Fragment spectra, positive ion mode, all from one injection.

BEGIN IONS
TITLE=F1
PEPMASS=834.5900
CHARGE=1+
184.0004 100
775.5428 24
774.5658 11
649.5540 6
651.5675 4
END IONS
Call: Tentative composition C46H86NNaO8P+. This ion alone may not settle the call. Retention 2744 s.

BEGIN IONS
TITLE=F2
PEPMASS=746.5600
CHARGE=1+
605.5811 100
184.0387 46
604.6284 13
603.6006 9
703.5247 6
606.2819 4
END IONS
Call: Tentative composition C41H81NO8P+. A better scan would help confirm this. (p = 0.59). Retention 2753 s.
Fragment ions: 184.0387: C11H6NO2+ | 605.5811: C40H77O3+

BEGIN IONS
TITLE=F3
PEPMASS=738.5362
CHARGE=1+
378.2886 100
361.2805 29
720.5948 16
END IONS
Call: Tentative composition C42H77NO7P+. Likely class: Glycerophospholipids. A better scan would help confirm this. (p = 0.87). Retention 2756 s.

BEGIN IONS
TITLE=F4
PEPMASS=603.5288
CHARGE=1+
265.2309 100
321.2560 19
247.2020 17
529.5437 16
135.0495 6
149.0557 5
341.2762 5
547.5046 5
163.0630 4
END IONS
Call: The ion is C39H71O4+. A better scan would help confirm this. Retention 2760 s.

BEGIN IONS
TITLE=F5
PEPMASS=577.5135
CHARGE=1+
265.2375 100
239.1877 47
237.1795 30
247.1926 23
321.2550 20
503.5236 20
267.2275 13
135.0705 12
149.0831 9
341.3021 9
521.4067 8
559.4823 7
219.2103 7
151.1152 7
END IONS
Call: The ion is C37H69O4+. A better scan would help confirm this. Retention 2762 s.

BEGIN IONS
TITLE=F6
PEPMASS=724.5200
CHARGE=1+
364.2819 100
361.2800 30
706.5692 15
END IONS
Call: Tentative composition C41H75NO7P+. Likely class: Glycerophospholipids. A better scan would help confirm this. (p = 0.86). Retention 2769 s.
Fragment ions: 364.2819: C22H38NO3+

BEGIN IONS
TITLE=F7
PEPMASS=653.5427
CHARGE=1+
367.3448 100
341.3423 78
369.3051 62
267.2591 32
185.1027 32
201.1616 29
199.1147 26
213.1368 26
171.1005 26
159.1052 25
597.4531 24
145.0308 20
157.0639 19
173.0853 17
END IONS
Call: The ion is C43H73O4+. A better scan would help confirm this. Some main peaks are unassigned, so the spectrum may be mixed. Retention 2782 s.

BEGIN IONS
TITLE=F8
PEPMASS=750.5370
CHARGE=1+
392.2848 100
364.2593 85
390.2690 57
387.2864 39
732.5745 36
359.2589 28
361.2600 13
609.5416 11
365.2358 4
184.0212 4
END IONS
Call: The ion is C43H77NO7P+. A better scan would help confirm this. Retention 2785 s.

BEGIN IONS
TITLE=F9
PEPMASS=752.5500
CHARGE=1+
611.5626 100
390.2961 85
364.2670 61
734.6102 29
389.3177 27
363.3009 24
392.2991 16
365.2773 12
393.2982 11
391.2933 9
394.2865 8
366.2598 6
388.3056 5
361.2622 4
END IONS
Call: Formula candidates: C41H80NNaO7P+ (83% of fragment height). Top candidate: [M+Na]+ of C41H80NO7P. Under C41H80NNaO7P+: peaks explained: 393.2982 C24H41O4+, 389.3177 C29H41+. Retention 2792 s.

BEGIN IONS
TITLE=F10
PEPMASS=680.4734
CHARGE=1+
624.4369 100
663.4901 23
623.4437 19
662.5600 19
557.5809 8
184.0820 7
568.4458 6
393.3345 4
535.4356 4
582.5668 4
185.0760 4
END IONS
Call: Tentative composition C42H67NO4P+. This ion alone may not settle the call. Retention 2822 s.

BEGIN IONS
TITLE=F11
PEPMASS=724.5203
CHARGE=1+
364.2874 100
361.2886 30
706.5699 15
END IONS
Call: The ion is C41H75NO7P+. Likely class: Glycerophospholipids. A better scan would help confirm this. (p = 0.98). Retention 2833 s.

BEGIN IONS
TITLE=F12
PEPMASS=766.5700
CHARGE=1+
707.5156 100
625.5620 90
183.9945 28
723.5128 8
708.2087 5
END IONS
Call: Tentative composition C44H81NO7P+. A better scan would help confirm this. Retention 2834 s.

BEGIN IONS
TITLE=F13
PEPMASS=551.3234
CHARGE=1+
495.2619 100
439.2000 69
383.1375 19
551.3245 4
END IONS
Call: Likely formula C34H47O4P ([M+H]+, ion C34H48O4P+). (p = 0.75). Retention 2835 s.
Candidates for C34H47O4P [M+H]+, with the chance of each: bis(2,4-ditert-butylphenyl) phenyl phosphate, CC(C)(C)c1ccc(OP(=O)(Oc2ccccc2)Oc2ccc(C(C)(C)C)cc2C(C)(C)C)c(C(C)(C)C)c1: 0.16 | CC(C)(C)c1ccc(OP(=O)(Oc2ccc(C(C)(C)C)cc2)Oc2ccc(C(C)(C)C)cc2C(C)(C)C)cc1 (in silico): 0.03 | something else: 0.81
Fragment ions: 383.1375: C22H24O4P+ | 439.2000: C26H32O4P+ | 495.2619: C30H40O4P+ loss of C4H8 | 551.3245: C34H48O4P+ precursor

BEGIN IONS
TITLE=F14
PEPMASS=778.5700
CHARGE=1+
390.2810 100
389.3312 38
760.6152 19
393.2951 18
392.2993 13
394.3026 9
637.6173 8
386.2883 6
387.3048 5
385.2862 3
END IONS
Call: Tentative composition C45H81NO7P+. A better scan would help confirm this. Retention 2845 s.

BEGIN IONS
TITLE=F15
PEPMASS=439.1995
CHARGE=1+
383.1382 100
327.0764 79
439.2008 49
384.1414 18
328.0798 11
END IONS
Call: Likely formula C26H31O4P ([M+H]+, ion C26H32O4P+). (p = 0.78). Retention 2846 s.
Candidates for C26H31O4P [M+H]+, with the chance of each: bis(4-tert-butylphenyl) phenyl phosphate, CC(C)(C)c1ccc(OP(=O)(Oc2ccccc2)Oc2ccc(C(C)(C)C)cc2)cc1: 0.30 | bis(2-tert-butylphenyl) phenyl phosphate, CC(C)(C)c1ccccc1OP(=O)(Oc1ccccc1)Oc1ccccc1C(C)(C)C: 0.12 | (2,4-ditert-butylphenyl) diphenyl phosphate, CC(C)(C)c1ccc(OP(=O)(Oc2ccccc2)Oc2ccccc2)c(C(C)(C)C)c1: 0.03 | something else: 0.55
Fragment ions: 327.0764: C18H16O4P+ | 383.1382: C22H24O4P+ loss of C4H8 | 439.2008: C26H32O4P+ precursor

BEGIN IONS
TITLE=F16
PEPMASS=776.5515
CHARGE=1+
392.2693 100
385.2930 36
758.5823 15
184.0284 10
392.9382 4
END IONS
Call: Tentative composition C45H79NO7P+. A better scan would help confirm this. (p = 0.76). Retention 2853 s.

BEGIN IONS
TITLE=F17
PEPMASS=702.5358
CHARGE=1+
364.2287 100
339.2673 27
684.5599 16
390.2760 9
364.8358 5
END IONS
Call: Tentative composition C39H77NO7P+. Likely class: Glycerophospholipids. A better scan would help confirm this. (p = 0.80). Retention 2877 s.

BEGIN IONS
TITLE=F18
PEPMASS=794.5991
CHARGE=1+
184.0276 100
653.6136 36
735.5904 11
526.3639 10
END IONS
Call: Tentative composition C46H85NO7P+. Likely class: Glycerophospholipids. (p = 0.79). Retention 2881 s.
Fragment ions: 184.0276: C8H9O3P+•

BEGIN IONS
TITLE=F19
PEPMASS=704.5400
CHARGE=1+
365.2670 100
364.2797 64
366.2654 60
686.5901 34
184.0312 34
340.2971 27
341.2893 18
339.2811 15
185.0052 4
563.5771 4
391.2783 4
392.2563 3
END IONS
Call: Tentative composition C42H74NO7+. A better scan would help confirm this. (p = 0.74). Retention 2892 s.
Fragment ions: 340.2971: C24H38N+ | 365.2670: C22H37O4+

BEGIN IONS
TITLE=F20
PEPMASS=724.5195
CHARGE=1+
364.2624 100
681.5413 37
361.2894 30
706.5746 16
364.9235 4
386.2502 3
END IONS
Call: The ion is C41H75NO7P+. A better scan would help confirm this. Retention 2895 s.

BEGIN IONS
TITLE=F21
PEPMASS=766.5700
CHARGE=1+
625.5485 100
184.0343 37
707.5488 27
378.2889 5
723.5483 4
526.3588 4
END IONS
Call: Tentative composition C44H81NO7P+. A better scan would help confirm this. (p = 0.63). Retention 2897 s.
Fragment ions: 625.5485: C42H73O3+

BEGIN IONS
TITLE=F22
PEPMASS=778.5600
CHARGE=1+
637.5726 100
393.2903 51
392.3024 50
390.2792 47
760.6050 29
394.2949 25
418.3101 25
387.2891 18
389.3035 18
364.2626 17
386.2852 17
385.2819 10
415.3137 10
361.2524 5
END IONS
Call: Tentative composition C45H79NO7P+. The selected precursor is its M+2 isotope peak. Retention 2907 s.

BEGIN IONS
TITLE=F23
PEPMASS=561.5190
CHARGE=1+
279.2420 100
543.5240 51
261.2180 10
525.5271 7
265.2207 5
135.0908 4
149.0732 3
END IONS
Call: Tentative composition C37H69O3+. A better scan would help confirm this. Some main peaks are unassigned, so the spectrum may be mixed. Retention 2909 s.

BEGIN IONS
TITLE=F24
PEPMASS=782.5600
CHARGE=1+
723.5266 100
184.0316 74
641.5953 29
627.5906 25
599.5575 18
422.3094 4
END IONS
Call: Tentative composition C42H82NNaO8P+. (p = 0.51). Retention 2914 s.
Fragment ions: 599.5575: C37H75O5+ | 641.5953: C40H82O3P+

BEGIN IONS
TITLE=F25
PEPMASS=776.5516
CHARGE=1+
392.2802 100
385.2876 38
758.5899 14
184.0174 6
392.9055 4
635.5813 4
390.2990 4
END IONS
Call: Tentative composition C45H79NO7P+. Likely class: Glycerophospholipids. A better scan would help confirm this. (p = 0.88). Retention 2918 s.

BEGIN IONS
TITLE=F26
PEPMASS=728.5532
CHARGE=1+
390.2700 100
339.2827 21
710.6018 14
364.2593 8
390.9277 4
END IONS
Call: Tentative composition C41H79NO7P+. A better scan would help confirm this. Retention 2949 s.

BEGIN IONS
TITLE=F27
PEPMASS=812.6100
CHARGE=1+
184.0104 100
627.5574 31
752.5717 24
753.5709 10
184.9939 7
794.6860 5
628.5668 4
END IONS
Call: Tentative composition C46H87NO8P+. Retention 2960 s.

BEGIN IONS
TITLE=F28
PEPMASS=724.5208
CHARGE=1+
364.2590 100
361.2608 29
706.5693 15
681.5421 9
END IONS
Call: The ion is C41H75NO7P+. Likely class: Glycerophospholipids. A better scan would help confirm this. (p = 0.98). Retention 2964 s.
Fragment ions: 364.2590: C18H39NO4P+

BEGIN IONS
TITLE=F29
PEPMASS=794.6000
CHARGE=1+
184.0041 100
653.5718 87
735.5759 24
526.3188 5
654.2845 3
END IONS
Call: Tentative composition C46H85NO7P+. A better scan would help confirm this. Retention 2983 s.

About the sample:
Organism or sample type: Homo sapiens
Acquired on: LTQ Orbitrap Velos
Study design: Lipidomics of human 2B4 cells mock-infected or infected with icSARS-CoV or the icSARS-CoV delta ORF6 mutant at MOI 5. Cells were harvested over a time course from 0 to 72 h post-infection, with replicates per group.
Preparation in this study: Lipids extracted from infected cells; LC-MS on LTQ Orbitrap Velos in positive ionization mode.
Run details: method: lipidomics, positive ionization, LTQ Orbitrap Velos; treatment: mock infection; dose: MOI 5; material: cells; strain: 2B4; time: 36 h post-infection
Study: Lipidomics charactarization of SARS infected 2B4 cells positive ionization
Tags: proteomics
Repository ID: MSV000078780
